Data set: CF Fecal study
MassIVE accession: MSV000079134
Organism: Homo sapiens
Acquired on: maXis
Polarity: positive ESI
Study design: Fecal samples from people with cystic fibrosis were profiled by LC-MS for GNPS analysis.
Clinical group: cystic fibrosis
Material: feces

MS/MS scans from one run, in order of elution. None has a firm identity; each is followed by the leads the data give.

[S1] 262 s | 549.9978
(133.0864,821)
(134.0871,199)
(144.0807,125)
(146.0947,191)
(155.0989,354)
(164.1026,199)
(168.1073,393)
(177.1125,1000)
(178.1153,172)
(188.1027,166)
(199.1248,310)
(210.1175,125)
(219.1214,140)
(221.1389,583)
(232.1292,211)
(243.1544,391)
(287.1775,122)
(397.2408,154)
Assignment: By mass alone: 144.0807 C10H10N+, 133.0864 C6H13O3+. Often a marker: 133.0864 (polyethylene glycol unit); isomers are possible. No confident formula. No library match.

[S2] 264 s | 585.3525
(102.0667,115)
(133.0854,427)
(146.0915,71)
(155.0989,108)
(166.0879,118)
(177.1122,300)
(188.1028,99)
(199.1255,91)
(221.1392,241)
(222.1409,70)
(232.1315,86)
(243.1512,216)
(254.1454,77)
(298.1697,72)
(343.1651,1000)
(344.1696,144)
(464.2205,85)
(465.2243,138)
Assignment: By mass alone: 146.0915 C5H12N3O2+. No confident formula. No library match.

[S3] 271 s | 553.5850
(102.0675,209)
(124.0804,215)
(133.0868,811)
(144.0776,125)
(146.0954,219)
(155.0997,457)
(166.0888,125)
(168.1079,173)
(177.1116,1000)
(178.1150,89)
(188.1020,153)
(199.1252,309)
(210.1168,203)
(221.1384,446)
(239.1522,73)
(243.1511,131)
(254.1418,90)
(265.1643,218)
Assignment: By mass alone: 133.0868 C6H13O3+. Often a marker: 133.0868 (polyethylene glycol unit); isomers are possible. No confident formula. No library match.

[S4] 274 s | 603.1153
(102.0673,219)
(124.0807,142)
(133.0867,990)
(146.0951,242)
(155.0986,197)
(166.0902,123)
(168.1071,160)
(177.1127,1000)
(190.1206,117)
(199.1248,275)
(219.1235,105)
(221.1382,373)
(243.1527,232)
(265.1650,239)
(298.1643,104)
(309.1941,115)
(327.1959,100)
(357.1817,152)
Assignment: By mass alone: 133.0867 C6H13O3+. Often a marker: 133.0867 (polyethylene glycol unit); isomers are possible. No confident formula. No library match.

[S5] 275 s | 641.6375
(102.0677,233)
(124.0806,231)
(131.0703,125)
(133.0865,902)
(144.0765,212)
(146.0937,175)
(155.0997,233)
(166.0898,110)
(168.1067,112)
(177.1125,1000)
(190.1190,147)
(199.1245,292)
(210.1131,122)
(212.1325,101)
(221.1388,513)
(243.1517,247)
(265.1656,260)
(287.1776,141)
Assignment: By mass alone: 144.0765 C5H10N3O2+, 133.0865 C6H13O3+. Often a marker: 133.0865 (polyethylene glycol unit); isomers are possible. No confident formula. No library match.

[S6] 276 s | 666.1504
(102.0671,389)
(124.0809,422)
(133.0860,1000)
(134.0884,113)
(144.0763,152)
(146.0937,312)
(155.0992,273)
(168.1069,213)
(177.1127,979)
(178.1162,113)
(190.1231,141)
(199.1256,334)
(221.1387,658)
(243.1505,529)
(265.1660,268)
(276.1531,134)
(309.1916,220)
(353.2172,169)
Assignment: By mass alone: 144.0763 C5H10N3O2+. No confident formula. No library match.

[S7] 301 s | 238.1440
(106.0622,83)
(108.0807,66) (C7H10N+)
(109.0669,142)
(119.0841,45)
(136.1118,174) (C9H14N+)
(137.0958,61) (C9H13O+)
(148.0753,94) (C9H10NO+)
(150.1272,97) (C10H16N+)
(178.1229,1000) (C11H16NO+)
(178.1617,60)
(179.1251,66)
(238.1438,847) (precursor)
Assignment: Likely formula C13H19NO3 ([M+H]+, ion C13H20NO3+).

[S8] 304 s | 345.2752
(223.1679,25)
(226.2171,1000) (C14H28NO+)
(227.2210,219)
(345.2753,366) (precursor)
Assignment: Tentatively CCCCCCCCCCCC(=O)NCCN(CCO)CC(=O)O or a related isomer (C18H36N2O4, [M+H]+).
Candidates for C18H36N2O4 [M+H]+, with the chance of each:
  CCCCCCCCCCCC(=O)NCCN(CCO)CC(=O)O (51%)
  something else (49%)

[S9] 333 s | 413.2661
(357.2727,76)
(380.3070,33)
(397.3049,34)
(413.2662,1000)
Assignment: Ion formula C24H38NaO4+; adduct and structure open. A better scan would help confirm this.

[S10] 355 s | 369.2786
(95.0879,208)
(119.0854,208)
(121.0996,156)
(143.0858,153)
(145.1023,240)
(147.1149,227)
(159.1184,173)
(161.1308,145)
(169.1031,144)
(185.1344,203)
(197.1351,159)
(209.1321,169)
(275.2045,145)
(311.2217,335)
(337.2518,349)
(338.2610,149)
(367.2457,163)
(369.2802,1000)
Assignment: Ion formula C25H37O2+; adduct and structure open.

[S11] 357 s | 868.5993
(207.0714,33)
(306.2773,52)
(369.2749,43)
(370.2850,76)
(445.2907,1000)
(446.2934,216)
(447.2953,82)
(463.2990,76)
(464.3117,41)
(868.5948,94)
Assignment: Ion formula C50H84NaO10+; adduct and structure open. The selected precursor is its M+1 isotope peak.

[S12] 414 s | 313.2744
(105.0706,135) (C8H9+)
(109.1017,170) (C8H13+)
(121.1003,127) (C9H13+)
(147.1165,242) (C11H15+)
(149.1327,185) (C11H17+)
(151.1483,149) (C11H19+)
(153.1290,145)
(161.1346,135)
(163.1476,138) (C12H19+)
(165.1275,132) (C11H17O+)
(165.1636,210) (C12H21+)
(175.1480,182)
(189.1631,178)
(193.1592,139)
(245.2261,729) (C18H29+)
(246.2306,233)
(263.2374,1000) (C18H31O+)
(295.2658,292)
Assignment: Tentatively the lipid FA 18:1;O methyl ester (C19H36O3, [M+H]+).

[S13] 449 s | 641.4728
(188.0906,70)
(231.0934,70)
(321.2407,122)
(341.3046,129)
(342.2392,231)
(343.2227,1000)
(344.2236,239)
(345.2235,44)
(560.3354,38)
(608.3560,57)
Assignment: Formula candidates: C35H65N2O8+ (89% of fragment height). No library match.

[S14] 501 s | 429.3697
(137.0986,79)
(151.1480,44) (C11H19+)
(165.0916,1000) (C10H13O2+)
(166.0962,149)
(205.1234,63) (C13H17O2+)
(413.3345,105)
Assignment: Likely formula C29H48O2 ([M+H]+, ion C29H49O2+). Class: Prenol lipids.
Candidates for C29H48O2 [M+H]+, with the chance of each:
  Cc1c(C)c2c(c(C)c1O)CCC(C)(C=CCC(C)CCCC(C)CCCC(C)C)O2 (19%)
  Cc1c(C)c2c(c(C)c1O)CCC(C)(CCCC(C)CCCC(C)CCC1CC1C)O2 (5%)
  C=C(C)C(CCC(C)CCCC(C)C)CCC1(C)CCc2c(C)c(O)c(C)c(C)c2O1 (4%)
  CCCCCCCCCCCCCC=CCC1(C)CCc2c(C)c(O)c(C)c(C)c2O1 (3%)
  something else (69%)

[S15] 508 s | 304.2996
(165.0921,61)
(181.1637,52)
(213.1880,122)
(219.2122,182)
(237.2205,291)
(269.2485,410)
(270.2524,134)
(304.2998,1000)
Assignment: Ion formula probably C21H38N+.

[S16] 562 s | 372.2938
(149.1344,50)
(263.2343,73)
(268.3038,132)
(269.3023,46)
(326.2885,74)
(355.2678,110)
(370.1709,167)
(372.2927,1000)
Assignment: Likely formula C21H41NO2S ([M+H]+, ion C21H42NO2S+).

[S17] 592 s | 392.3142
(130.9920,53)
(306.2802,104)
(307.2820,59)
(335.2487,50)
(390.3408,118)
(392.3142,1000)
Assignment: Ion formula C22H43NNaO3+; adduct and structure open. Another ion of the same compound would help confirm this.

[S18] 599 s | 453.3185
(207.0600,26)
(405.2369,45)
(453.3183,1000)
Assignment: Ion formula probably C27H43NNaO3+. The selected precursor is its M+1 isotope peak.

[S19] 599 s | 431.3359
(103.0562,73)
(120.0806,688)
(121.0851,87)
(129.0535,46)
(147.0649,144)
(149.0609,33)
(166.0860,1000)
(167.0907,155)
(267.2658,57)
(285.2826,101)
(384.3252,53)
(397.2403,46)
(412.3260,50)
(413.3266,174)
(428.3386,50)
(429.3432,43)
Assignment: Tentatively the lipid FA 18:1 amide of phenylalanine (C27H43NO3, [M+H]+). The selected precursor is its M+1 isotope peak.

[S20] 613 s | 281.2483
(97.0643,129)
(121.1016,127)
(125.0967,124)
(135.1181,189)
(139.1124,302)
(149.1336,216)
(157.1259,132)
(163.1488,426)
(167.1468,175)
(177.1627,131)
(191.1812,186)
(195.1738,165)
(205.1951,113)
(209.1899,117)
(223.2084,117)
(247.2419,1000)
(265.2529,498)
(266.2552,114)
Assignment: Ion formula C18H33O2+; adduct and structure open.

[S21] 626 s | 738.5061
(162.0779,96)
(184.0751,145) (C12H10NO+)
(304.2629,1000) (C20H34NO+)
(305.2698,250) (C17H37O4+)
(306.2795,968) (C20H36NO+)
(307.2813,277)
(308.2814,74)
(335.2581,99) (C21H35O3+)
(337.2732,72) (C21H37O3+)
(677.4271,54)
(735.4418,59)
Assignment: Tentatively LNAPE 36:5|LNAPE 18:2/N-18:3, CCC=CCC=CCC=CCCCCCCCC(=O)NCCOP(=O)(O)OCC(O)COC(=O)CCCCCCCC=CCC=CCCCCC or a related isomer (C41H72NO8P, [M+H]+). Class: Glycerophospholipids.
Candidates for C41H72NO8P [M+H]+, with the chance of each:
  LNAPE 36:5|LNAPE 18:2/N-18:3, CCC=CCC=CCC=CCCCCCCCC(=O)NCCOP(=O)(O)OCC(O)COC(=O)CCCCCCCC=CCC=CCCCCC (64%)
  something else (36%)

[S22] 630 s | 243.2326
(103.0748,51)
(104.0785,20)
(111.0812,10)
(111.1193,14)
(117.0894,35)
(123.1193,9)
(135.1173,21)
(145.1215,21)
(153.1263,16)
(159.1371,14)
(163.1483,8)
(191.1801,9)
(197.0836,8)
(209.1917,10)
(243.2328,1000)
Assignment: Likely formula C15H30O2 ([M+H]+, ion C15H31O2+).

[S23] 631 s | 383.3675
(95.0837,125)
(105.0689,171) (C8H9+)
(109.0998,126)
(135.1167,157) (C10H15+)
(145.0973,110)
(147.1161,434) (C11H15+)
(149.1330,153) (C11H17+)
(159.1153,155)
(161.1335,319) (C12H17+)
(162.1363,88)
(173.1317,126) (C13H17+)
(175.1495,140) (C13H19+)
(189.1641,110) (C14H21+)
(203.1791,104) (C15H23+)
(243.2131,257)
(257.2246,94)
(261.2562,89) (C19H33+)
(383.3675,1000) (precursor)
Assignment: Ion formula probably C28H47+. Class: Steroids and steroid derivatives.
Candidates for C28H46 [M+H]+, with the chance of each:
  C=C1CCC2(C)C(=CCC3C2CCC2(C)C(C(C)CCCC(C)C)CCC32)C1 (30%)
  C=C1CC2CCC3(C)C4CCC5(C)C(C(C)CCCC(C)C)CCC5C4CC123 (7%)
  C=C1C=C2CCC3C(CCC4(C)C(C(C)CCCC(C)C)CCC34)C2(C)CC1 (7%)
  CC1=CC2=CCC3C(CCC4(C)C(C(C)CCCC(C)C)CCC34)C2(C)CC1 (5%)
  something else (51%)

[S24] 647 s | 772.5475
(124.9997,57) (C2H6O4P+)
(165.0946,57)
(177.1178,52)
(184.0732,1000) (C5H15NO4P+)
(185.0757,130)
(229.0044,50)
(306.2744,55)
(335.2548,60)
(770.6014,61)
(772.5439,219) (precursor)
Assignment: Probably PC 34:3;O, C42H78NO9P, as [M+H]+.

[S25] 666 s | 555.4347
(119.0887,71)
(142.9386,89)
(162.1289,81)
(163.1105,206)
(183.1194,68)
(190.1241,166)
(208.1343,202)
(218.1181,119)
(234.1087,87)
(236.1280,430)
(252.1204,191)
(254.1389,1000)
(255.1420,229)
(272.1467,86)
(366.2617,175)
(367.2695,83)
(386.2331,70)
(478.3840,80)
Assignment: By mass alone: 162.1289 C11H16N+. No confident formula. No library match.
